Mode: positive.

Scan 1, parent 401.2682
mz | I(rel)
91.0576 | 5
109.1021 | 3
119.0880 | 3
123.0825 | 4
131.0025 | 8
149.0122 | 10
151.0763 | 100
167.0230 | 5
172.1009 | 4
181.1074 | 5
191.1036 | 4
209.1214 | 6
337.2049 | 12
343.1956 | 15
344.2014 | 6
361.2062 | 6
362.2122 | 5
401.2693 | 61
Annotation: Tentatively the lipid MG 20:4 (C23H38O4, [M+Na]+). This ion alone may not settle the call. RT = 7.6 min.
Annotated peaks: m/z 401.2693 precursor; m/z 151.0763 C9H11O2+

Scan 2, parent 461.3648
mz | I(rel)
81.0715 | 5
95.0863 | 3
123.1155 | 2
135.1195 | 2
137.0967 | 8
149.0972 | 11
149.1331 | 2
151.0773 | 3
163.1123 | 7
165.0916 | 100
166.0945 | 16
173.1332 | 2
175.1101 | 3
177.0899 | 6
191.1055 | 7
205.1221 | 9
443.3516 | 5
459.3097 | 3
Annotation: Ion C29H49O4+, likely [M+H]+ of C29H48O4; structure open. Class: Prenol lipids. RT = 7.3 min.
Ranked candidates for C29H48O4 [M+H]+: 13'-carboxy-alpha-tocopherol, Cc1c(C)c2c(c(C)c1O)CCC(C)(CCCC(C)CCCC(C)CCCC(C)C(=O)O)O2, p=0.30; Cc1c(O)cc2c(c1C)OC(C)(CCCC(C)C(CCC(C)CCCC(C)C)C(=O)O)CC2, p=0.05; not listed, p=0.65
Annotated peaks: m/z 443.3516 C29H47O3+ (H2O lost); m/z 205.1221 C13H17O2+; m/z 165.0916 C10H13O2+; m/z 163.1123 C11H15O+; m/z 149.0972 C10H13O+; m/z 137.0967 C9H13O+

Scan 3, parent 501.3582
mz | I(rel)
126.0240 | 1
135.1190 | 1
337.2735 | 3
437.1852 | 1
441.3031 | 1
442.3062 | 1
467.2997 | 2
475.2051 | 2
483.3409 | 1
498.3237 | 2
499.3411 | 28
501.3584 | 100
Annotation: Ion formula probably C29H50NaO5+. RT = 6.7 min

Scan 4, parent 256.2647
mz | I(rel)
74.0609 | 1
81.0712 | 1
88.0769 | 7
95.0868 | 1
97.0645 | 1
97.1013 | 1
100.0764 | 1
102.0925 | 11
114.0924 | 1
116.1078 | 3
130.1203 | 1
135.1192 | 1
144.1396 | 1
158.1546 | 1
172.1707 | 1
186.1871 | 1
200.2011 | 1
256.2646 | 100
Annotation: Ion C16H34NO+, likely [M+H]+ of C16H33NO; structure open. Class: Fatty Acyls. RT = 7.8 min.
Ranked candidates for C16H33NO [M+H]+: Palmitamide, CCCCCCCCCCCCCCCC(N)=O, p=0.10; N,N-dimethyltetradecanamide, CCCCCCCCCCCCCC(=O)N(C)C, p=0.05; N-methylpentadecanamide, CCCCCCCCCCCCCCC(=O)NC, p=0.04; not listed, p=0.81
Annotated peaks: m/z 256.2646 precursor; m/z 200.2011 C12H26NO+ (C4H8 lost); m/z 186.1871 C11H24NO+ (C5H10 lost); m/z 172.1707 C10H22NO+ (C6H12 lost); m/z 158.1546 C9H20NO+ (C7H14 lost); m/z 144.1396 C8H18NO+; m/z 116.1078 C6H14NO+; m/z 114.0924 C6H12NO+; m/z 102.0925 C5H12NO+; m/z 100.0764 C5H10NO+; m/z 97.1013 C7H13+; m/z 97.0645 C6H9O+; m/z 95.0868 C7H11+; m/z 88.0769 C4H10NO+; m/z 81.0712 C6H9+; m/z 74.0609 C3H8NO+

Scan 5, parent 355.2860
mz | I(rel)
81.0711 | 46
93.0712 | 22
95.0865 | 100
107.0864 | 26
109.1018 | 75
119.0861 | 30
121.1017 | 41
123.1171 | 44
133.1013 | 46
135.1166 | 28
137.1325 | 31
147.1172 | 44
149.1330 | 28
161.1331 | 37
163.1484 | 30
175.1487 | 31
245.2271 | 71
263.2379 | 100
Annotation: Ion C21H39O4+, likely [M+H]+ of C21H38O4; structure open. RT = 7.6 min.
Annotated peaks: m/z 263.2379 C18H31O+ (C3H8O3 lost); m/z 245.2271 C18H29+; m/z 175.1487 C13H19+; m/z 163.1484 C12H19+; m/z 161.1331 C12H17+; m/z 149.1330 C11H17+; m/z 147.1172 C11H15+; m/z 137.1325 C10H17+; m/z 135.1166 C10H15+; m/z 133.1013 C10H13+; m/z 123.1171 C9H15+; m/z 121.1017 C9H13+; m/z 119.0861 C9H11+; m/z 109.1018 C8H13+; m/z 107.0864 C8H11+; m/z 95.0865 C7H11+; m/z 93.0712 C7H9+; m/z 81.0711 C6H9+

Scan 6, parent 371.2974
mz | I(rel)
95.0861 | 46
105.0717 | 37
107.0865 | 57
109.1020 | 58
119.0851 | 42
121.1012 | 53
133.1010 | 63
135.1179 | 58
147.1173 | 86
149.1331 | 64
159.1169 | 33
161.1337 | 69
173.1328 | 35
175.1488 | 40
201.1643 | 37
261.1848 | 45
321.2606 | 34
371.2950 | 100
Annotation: [M+H-2H2O]+ of C25H42O4; probably Methyl Deoxycholate, COC(=O)CCC(C)C1CCC2C3CCC4CC(O)CCC4(C)C3CC(O)C12C or a near isomer. Class: Steroids and steroid derivatives. RT = 7.0 min.
Ranked candidates: Methyl Deoxycholate, COC(=O)CCC(C)C1CCC2C3CCC4CC(O)CCC4(C)C3CC(O)C12C as [M+H-2H2O]+, p=0.48; COC(=O)CCC(C)C1CCC2C3C(O)CC4CC(O)CCC4(C)C3CCC12C as [M+H-2H2O]+, p=0.06; COC(=O)CCC(C)C1CCC2C3CCC4C=CCCC4(C)C3CC(O)C12C as [M+H-H2O]+, p=0.05; COC(=O)CCC(C)C1CCC2C3CCC4CC(O)CCC4(C)C3C(O)CC12C as [M+H-2H2O]+, p=0.05; CC(CCC(=O)O)C1(C)CCC2C3C(O)CC4CC(O)CCC4(C)C3CCC21C as [M+H-2H2O]+, p=0.03; not listed, p=0.33
Annotated peaks: m/z 371.2950 precursor; m/z 321.2606 C24H33+ (CH6O2 lost); m/z 261.1848 C17H25O2+; m/z 201.1643 C15H21+; m/z 175.1488 C13H19+; m/z 173.1328 C13H17+; m/z 161.1337 C12H17+; m/z 159.1169 C12H15+; m/z 149.1331 C11H17+; m/z 147.1173 C11H15+; m/z 135.1179 C10H15+; m/z 133.1010 C10H13+; m/z 121.1012 C9H13+; m/z 119.0851 C9H11+; m/z 109.1020 C8H13+; m/z 107.0865 C8H11+; m/z 95.0861 C7H11+

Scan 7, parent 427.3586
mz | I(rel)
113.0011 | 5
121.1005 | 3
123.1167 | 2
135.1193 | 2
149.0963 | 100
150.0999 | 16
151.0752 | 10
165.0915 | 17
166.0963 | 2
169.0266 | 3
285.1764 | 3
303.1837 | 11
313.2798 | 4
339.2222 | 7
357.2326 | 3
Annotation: Composition C29H47O2+; not identified further. Class: Prenol lipids. A better scan would help confirm this. RT = 7.2 min.
Ranked candidates for C29H46O2 [M+H]+: CC(C)=CCCC(C)=CCCC(C)CCCC1(C)CCc2c(C)c(O)c(C)c(C)c2O1, p=0.38; CC(C)=CCCC(C)=CCCC(C)=CCCC(C)CCc1c(C)c(O)c(C)c(C)c1O, p=0.05; not listed, p=0.57
Annotated peaks: m/z 165.0915 C10H13O2+; m/z 151.0752 C9H11O2+; m/z 149.0963 C10H13O+

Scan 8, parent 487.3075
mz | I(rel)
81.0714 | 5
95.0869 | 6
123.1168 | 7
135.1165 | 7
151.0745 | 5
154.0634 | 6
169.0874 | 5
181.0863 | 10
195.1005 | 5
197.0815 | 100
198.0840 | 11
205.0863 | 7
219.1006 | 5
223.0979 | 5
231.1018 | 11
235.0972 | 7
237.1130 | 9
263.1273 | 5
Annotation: Ion formula probably C29H43O6+. RT = 7.9 min.
Annotated peaks: m/z 263.1273 C15H19O4+; m/z 237.1130 C13H17O4+; m/z 235.0972 C13H15O4+; m/z 231.1018 C14H15O3+; m/z 223.0979 C12H15O4+; m/z 219.1006 C13H15O3+; m/z 205.0863 C12H13O3+; m/z 197.0815 C10H13O4+; m/z 181.0863 C10H13O3+; m/z 169.0874 C9H13O3+; m/z 135.1165 C10H15+; m/z 123.1168 C9H15+; m/z 95.0869 C7H11+

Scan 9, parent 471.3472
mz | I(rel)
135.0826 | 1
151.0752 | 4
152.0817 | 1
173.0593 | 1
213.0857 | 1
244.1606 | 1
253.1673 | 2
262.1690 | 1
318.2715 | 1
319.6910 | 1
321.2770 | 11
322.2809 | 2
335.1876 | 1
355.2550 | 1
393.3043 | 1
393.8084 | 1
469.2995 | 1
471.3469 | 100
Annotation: Ion formula probably C28H48NaO4+. A better scan would help confirm this. RT = 7.8 min.
Annotated peaks: m/z 471.3469 precursor; m/z 321.2770 C19H38NaO2+; m/z 173.0593 C11H9O2+; m/z 151.0752 C9H11O2+

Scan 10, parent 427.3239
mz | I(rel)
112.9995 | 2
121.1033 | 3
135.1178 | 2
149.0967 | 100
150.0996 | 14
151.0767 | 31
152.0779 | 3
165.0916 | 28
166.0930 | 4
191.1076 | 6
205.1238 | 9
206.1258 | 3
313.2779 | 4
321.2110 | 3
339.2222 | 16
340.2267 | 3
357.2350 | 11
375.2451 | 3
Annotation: Ion formula probably C28H43O3+. Class: Prenol lipids. A better scan would help confirm this. RT = 7.2 min.
Ranked candidates for C28H42O3 [M+H]+: 13'-Hydroxy-gamma-tocotrienol, CC(=CCCC(C)=CCCC(C)=CCCC1(C)CCc2cc(O)c(C)c(C)c2O1)CO, p=0.21; not listed, p=0.79
Annotated peaks: m/z 205.1238 C13H17O2+; m/z 191.1076 C12H15O2+; m/z 165.0916 C10H13O2+; m/z 151.0767 C9H11O2+; m/z 149.0967 C10H13O+

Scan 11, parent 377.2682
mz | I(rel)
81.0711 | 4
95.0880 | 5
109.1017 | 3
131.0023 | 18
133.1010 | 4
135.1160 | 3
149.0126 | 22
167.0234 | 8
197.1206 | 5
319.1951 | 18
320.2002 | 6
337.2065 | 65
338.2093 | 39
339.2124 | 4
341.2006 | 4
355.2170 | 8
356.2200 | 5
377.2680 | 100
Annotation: Ion formula probably C21H38NaO4+. This ion alone may not settle the call. Some main peaks are unassigned, so the spectrum may be mixed. RT = 7.6 min

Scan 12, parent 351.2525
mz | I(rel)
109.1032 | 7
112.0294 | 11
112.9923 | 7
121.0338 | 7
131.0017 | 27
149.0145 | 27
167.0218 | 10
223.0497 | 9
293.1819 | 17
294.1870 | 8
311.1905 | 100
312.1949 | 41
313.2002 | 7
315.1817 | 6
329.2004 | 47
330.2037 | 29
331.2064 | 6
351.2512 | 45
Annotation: Composition C19H36NaO4+; not identified further. This ion alone may not settle the call. Some main peaks are unassigned, so the spectrum may be mixed. RT = 7.4 min

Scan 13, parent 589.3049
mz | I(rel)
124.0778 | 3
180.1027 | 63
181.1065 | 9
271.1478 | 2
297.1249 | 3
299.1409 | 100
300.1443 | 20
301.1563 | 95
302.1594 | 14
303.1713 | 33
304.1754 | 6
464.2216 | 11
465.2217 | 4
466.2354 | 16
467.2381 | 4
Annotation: Tentatively C=CC1=C(C)C(Cc2[nH]c(Cc3[nH]c(C=C4NC(=O)C(C)=C4CC)c(C)c3CCC(=O)O)c(CCC(=O)O)c2C)NC1=O or a related isomer (C33H40N4O6, [M+H]+). Class: Tetrapyrroles and derivatives. RT = 6.8 min.
Annotated peaks: m/z 466.2354 C26H32N3O5+; m/z 303.1713 C17H23N2O3+; m/z 301.1563 C17H21N2O3+; m/z 299.1409 C17H19N2O3+; m/z 180.1027 C10H14NO2+

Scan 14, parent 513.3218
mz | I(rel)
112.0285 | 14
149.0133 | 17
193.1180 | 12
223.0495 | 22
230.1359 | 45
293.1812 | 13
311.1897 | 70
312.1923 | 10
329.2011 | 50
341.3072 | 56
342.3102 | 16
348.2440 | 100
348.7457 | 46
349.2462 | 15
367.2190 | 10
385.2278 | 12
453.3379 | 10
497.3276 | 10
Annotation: Likely the lipid LPG 18:0 (C24H49O9P, [M+H]+). Some main peaks are unassigned, so the spectrum may be mixed. RT = 7.4 min

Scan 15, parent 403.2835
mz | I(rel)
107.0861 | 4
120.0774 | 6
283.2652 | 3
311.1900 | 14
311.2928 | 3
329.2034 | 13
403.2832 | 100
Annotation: Ion formula probably C23H40NaO4+. This ion alone may not settle the call. RT = 7.9 min

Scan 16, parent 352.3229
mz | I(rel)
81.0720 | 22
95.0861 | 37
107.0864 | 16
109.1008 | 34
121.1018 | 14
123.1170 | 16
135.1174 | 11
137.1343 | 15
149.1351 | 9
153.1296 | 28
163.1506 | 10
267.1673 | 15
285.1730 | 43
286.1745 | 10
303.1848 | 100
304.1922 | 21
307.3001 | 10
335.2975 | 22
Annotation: Ion formula probably C22H42NO2+. A better scan would help confirm this. Some main peaks are unassigned, so the spectrum may be mixed. RT = 7.7 min

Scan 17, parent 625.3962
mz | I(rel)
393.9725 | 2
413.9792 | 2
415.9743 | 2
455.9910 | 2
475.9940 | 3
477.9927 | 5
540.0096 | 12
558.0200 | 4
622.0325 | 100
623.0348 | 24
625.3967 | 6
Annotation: Composition C32H58NaO10+; not identified further. This ion alone may not settle the call. Some main peaks are unassigned, so the spectrum may be mixed. RT = 6.8 min

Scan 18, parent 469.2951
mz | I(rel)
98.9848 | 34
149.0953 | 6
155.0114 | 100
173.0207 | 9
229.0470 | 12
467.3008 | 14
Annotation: Tentatively the lipid LPG O-16:1 (C22H45O8P, [M+H]+). RT = 6.9 min.
Annotated peaks: m/z 229.0470 C6H14O7P+; m/z 173.0207 C3H10O6P+; m/z 155.0114 C3H8O5P+; m/z 98.9848 H4O4P+

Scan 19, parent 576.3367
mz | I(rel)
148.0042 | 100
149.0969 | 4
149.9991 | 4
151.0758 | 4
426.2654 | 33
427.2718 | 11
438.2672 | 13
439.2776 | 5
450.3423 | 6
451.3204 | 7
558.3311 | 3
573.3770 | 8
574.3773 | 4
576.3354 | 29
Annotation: Ion C30H51NNaO6S+, likely [M+Na]+ of C30H51NO6S; structure open. Class: Prenol lipids. RT = 6.9 min.
Ranked candidates for C30H51NO6S [M+Na]+: Cc1c(O)cc2c(c1C)OC(C)(CCCC(C)CCCC(C)CCCC(C)C(=O)NCCS(=O)(=O)O)CC2 (in silico), p=0.20; not listed, p=0.80
Annotated peaks: m/z 576.3354 precursor; m/z 450.3423 C27H48NO2S+; m/z 149.9991 C5H5NNaOS+; m/z 149.0969 C10H13O+

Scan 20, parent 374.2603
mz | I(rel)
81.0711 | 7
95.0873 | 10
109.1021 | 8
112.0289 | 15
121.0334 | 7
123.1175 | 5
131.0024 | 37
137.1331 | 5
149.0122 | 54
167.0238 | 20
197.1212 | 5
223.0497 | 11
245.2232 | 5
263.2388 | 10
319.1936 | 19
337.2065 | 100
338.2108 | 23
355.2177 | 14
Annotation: Low-mass fragments fit 109.1021 C8H13+, 81.0711 C6H9+. RT = 7.6 min

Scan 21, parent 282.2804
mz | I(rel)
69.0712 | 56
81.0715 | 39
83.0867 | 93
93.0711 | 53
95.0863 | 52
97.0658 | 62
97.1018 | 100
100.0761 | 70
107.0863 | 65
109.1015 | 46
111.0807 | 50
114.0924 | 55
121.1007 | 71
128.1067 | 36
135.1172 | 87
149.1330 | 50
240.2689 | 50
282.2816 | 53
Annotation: Tentatively the lipid FA 18:1 amide (C18H35NO, [M+H]+). RT = 8.0 min.
Annotated peaks: m/z 282.2816 precursor; m/z 240.2689 C16H34N+ (C2H2O lost); m/z 149.1330 C11H17+; m/z 135.1172 C10H15+; m/z 128.1067 C7H14NO+; m/z 121.1007 C9H13+; m/z 114.0924 C6H12NO+; m/z 111.0807 C7H11O+; m/z 109.1015 C8H13+; m/z 107.0863 C8H11+; m/z 100.0761 C5H10NO+; m/z 97.1018 C7H13+; m/z 97.0658 C6H9O+; m/z 95.0863 C7H11+; m/z 93.0711 C7H9+; m/z 83.0867 C6H11+; m/z 69.0712 C5H9+

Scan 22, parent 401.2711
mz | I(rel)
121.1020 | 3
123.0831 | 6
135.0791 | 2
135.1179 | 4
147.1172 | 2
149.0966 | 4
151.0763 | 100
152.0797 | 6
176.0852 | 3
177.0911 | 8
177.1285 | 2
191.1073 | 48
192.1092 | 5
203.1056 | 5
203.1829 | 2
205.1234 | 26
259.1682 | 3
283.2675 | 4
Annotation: [M+H]+ of C25H36O4; best candidate, uncertain: 11'-carboxy-gamma-tocotrienol, CC(=CCCC1(C)CCc2cc(O)c(C)c(C)c2O1)CCC=C(C)CCC(=O)O. Class: Prenol lipids. RT = 7.1 min.
Ranked candidates for C25H36O4 [M+H]+: 11'-carboxy-gamma-tocotrienol, CC(=CCCC1(C)CCc2cc(O)c(C)c(C)c2O1)CCC=C(C)CCC(=O)O, p=0.57; not listed, p=0.43
Annotated peaks: m/z 205.1234 C13H17O2+; m/z 191.1073 C12H15O2+; m/z 177.0911 C11H13O2+; m/z 151.0763 C9H11O2+; m/z 135.1179 C10H15+

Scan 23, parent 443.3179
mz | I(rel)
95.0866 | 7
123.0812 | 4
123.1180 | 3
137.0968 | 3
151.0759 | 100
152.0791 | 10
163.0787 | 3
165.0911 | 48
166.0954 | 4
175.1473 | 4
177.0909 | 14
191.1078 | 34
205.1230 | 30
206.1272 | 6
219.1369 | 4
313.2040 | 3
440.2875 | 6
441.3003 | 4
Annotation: Tentatively CC(=CCCC1(C)CCc2c(C)c(O)cc(C)c2O1)CCC=C(C)CCCC(C)C(=O)O or a related isomer (C28H42O4, [M+H]+). Class: Prenol lipids. RT = 7.9 min.
Ranked candidates for C28H42O4 [M+H]+: CC(=CCCC1(C)CCc2c(C)c(O)cc(C)c2O1)CCC=C(C)CCCC(C)C(=O)O, p=0.08; COc1cc(C)c2c(c1)CCC(C)(CCC=C(C)CCC=C(C)CCCC(C)C(=O)O)O2, p=0.08; CC(=CCCC1(C)CCc2cc(O)c(C)c(C)c2O1)CCC=C(C)CCCC(C)C(=O)O (in silico), p=0.07; COC(=O)C(C)CCCC(C)=CCCC(C)=CCCC1(C)CCc2cc(O)cc(C)c2O1, p=0.04; not listed, p=0.73
Annotated peaks: m/z 205.1230 C13H17O2+; m/z 191.1078 C12H15O2+; m/z 177.0909 C11H13O2+; m/z 165.0911 C10H13O2+; m/z 151.0759 C9H11O2+; m/z 123.0812 C8H11O+; m/z 95.0866 C7H11+

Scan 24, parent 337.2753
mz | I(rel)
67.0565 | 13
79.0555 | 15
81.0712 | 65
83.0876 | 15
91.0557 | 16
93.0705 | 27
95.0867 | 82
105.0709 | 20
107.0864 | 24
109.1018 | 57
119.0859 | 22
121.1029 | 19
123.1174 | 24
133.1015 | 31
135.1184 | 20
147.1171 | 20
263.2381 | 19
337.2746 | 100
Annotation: Tentatively the lipid MG 18:2 (C21H38O4, [M+H-H2O]+). RT = 7.6 min.
Annotated peaks: m/z 337.2746 precursor; m/z 263.2381 C18H31O+ (C3H6O2 lost); m/z 147.1171 C11H15+; m/z 133.1015 C10H13+; m/z 123.1174 C9H15+; m/z 119.0859 C9H11+; m/z 109.1018 C8H13+; m/z 107.0864 C8H11+; m/z 105.0709 C8H9+; m/z 95.0867 C7H11+; m/z 93.0705 C7H9+; m/z 81.0712 C6H9+; m/z 79.0555 C6H7+

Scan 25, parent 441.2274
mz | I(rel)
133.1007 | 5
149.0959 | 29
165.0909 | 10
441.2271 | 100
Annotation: Likely COCC(Cc1ccc(OC)c(OC)c1)C(COC)Cc1ccc(OC)c(OC)c1 (C24H34O6, [M+Na]+). A better scan would help confirm this. RT = 6.9 min.
Ranked candidates for C24H34O6 [M+Na]+: COCC(Cc1ccc(OC)c(OC)c1)C(COC)Cc1ccc(OC)c(OC)c1, p=0.81; not listed, p=0.19
Annotated peaks: m/z 441.2271 precursor; m/z 165.0909 C10H13O2+; m/z 149.0959 C10H13O+; m/z 133.1007 C10H13+

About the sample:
Organism: Mus musculus
MS platform: impact
Method: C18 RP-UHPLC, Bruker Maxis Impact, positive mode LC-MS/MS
